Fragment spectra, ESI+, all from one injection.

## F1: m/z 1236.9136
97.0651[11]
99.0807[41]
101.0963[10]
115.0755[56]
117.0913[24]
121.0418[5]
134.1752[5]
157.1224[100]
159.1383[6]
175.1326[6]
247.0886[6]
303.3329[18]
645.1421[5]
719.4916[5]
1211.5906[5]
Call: By mass alone: 159.1383 C9H19O2+, 157.1224 C9H17O2+, 117.0913 C6H13O2+, 115.0755 C6H11O2+, 101.0963 C6H13O+, 99.0807 C6H11O+, 97.0651 C6H9O+. RT 362 s.

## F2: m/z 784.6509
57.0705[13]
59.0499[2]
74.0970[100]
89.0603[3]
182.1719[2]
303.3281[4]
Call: By mass alone: 74.0970 C4H12N+, 57.0705 C4H9+. RT 363 s.

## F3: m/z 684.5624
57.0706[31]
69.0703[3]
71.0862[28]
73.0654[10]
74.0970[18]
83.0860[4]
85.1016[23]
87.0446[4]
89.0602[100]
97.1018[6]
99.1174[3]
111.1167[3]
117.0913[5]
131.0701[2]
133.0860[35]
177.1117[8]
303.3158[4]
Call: Tentatively CCCCCCCCCCCCCCCCCCOCCOCCOCCOCCOCCOCCOCCOCCOCCO or a related isomer (C36H74O10, [M+NH4]+). Class: Organooxygen compounds. (p = 0.54). RT 364 s.
Structure candidates for C36H74O10 [M+NH4]+, most likely first: CCCCCCCCCCCCCCCCCCOCCOCCOCCOCCOCCOCCOCCOCCOCCO (0.54); none of these (0.46)
Fragment ions: 57.0706 C4H9+; 71.0862 C5H11+; 73.0654 C4H9O+; 83.0860 C6H11+; 85.1016 C6H13+; 87.0446 C4H7O2+; 97.1018 C7H13+; 117.0913 C6H13O2+

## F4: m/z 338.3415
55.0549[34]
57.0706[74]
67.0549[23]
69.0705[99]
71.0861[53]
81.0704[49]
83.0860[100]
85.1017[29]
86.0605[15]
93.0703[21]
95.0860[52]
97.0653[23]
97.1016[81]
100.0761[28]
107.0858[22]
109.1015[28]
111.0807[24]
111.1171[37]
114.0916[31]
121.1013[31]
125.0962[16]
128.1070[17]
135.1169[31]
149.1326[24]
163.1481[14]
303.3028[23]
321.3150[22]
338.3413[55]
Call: Ion C22H44NO+, likely [M+H]+ of C22H43NO; structure open. Class: Fatty Acyls. (p = 0.94). RT 364 s.
Fragment ions: 55.0549 C4H7+; 57.0706 C4H9+; 67.0549 C5H7+; 69.0705 C5H9+; 71.0861 C5H11+; 81.0704 C6H9+; 83.0860 C6H11+; 85.1017 C6H13+; 86.0605 C4H8NO+; 93.0703 C7H9+; 95.0860 C7H11+; 97.0653 C6H9O+; 97.1016 C7H13+; 100.0761 C5H10NO+; 107.0858 C8H11+; 109.1015 C8H13+; 111.0807 C7H11O+; 111.1171 C8H15+; 114.0916 C6H12NO+; 121.1013 C9H13+; 125.0962 C8H13O+; 128.1070 C7H14NO+; 135.1169 C10H15+; 149.1326 C11H17+ (C11H27NO lost); 163.1481 C12H19+ (C10H25NO lost); 338.3413 precursor

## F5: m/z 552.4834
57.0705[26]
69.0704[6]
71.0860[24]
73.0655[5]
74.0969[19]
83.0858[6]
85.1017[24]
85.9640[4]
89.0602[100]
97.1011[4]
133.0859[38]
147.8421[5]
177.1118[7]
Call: Tentatively CCCCCCCCCCCCCCCCCCOCCOCCOCCOCCOCCOCCO or a related isomer (C30H62O7, [M+NH4]+). Class: Organooxygen compounds. (p = 0.65). RT 365 s.
Structure candidates for C30H62O7 [M+NH4]+, most likely first: CCCCCCCCCCCCCCCCCCOCCOCCOCCOCCOCCOCCO (0.65); none of these (0.35)
Fragment ions: 57.0705 C4H9+; 69.0704 C5H9+; 71.0860 C5H11+; 73.0655 C4H9O+; 83.0858 C6H11+; 85.1017 C6H13+; 97.1011 C7H13+

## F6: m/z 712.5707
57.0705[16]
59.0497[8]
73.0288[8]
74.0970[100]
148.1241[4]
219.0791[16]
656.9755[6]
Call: By mass alone: 74.0970 C4H12N+, 73.0288 C3H5O2+, 59.0497 C3H7O+, 57.0705 C4H9+. RT 366 s.

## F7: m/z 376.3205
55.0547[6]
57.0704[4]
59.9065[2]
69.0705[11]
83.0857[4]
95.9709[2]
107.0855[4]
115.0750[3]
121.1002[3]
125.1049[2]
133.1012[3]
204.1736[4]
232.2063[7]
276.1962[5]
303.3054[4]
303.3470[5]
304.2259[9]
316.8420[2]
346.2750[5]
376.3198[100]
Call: Best ion formula, uncertain: C24H42NO2+. (p = 0.70). RT 366 s.
Fragment ions: 55.0547 C4H7+; 57.0704 C4H9+; 69.0705 C5H9+; 83.0857 C6H11+; 107.0855 C8H11+; 115.0750 C6H11O2+; 133.1012 C10H13+; 232.2063 C16H26N+ (C8H16O2 lost); 276.1962 C17H26NO2+ (C7H16 lost); 303.3054 C22H39+ (C2H3NO2 lost); 346.2750 C22H36NO2+ (C2H6 lost); 376.3198 precursor

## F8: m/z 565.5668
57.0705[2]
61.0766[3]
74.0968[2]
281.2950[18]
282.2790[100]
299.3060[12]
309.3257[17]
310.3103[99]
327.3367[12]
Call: [M+H]+ of C36H72N2O2; probably N-[2-(hexadecanoylamino)ethyl]octadecanamide, CCCCCCCCCCCCCCCCCC(=O)NCCNC(=O)CCCCCCCCCCCCCCC or a near isomer. Class: Fatty Acyls. (p = 0.73). RT 375 s.
Structure candidates for C36H72N2O2 [M+H]+, most likely first: N-[2-(hexadecanoylamino)ethyl]octadecanamide, CCCCCCCCCCCCCCCCCC(=O)NCCNC(=O)CCCCCCCCCCCCCCC (0.73); none of these (0.27)
Fragment ions: 281.2950 C18H37N2+; 282.2790 C18H36NO+; 299.3060 C18H39N2O+

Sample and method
Sample origin: Staphylococcus
MS platform: Q Exactive HF
Preparation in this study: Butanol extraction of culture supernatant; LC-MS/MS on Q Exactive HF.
Study design: Butanol-extracted peptides from bacterial culture supernatants of Staphylococcus were analysed by non-targeted LC-MS/MS. The design includes heterologous expression of an antimicrobial peptide gene cluster and knockouts of individual cluster genes, plus cultures in different media.
Study: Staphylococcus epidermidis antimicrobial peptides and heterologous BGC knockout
